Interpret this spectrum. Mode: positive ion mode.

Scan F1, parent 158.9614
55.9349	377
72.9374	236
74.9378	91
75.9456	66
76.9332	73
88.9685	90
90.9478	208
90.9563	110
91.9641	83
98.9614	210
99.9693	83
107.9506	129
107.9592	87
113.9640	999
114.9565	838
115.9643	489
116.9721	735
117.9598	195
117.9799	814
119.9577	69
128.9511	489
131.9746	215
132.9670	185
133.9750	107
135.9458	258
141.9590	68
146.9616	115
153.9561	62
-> Reads as inorganic or metal-containing ion. (p = 0.80). Observed at 12 s.

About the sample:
Instrument: Q Exactive
Study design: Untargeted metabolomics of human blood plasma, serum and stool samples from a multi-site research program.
Sample: run type: standard
Title: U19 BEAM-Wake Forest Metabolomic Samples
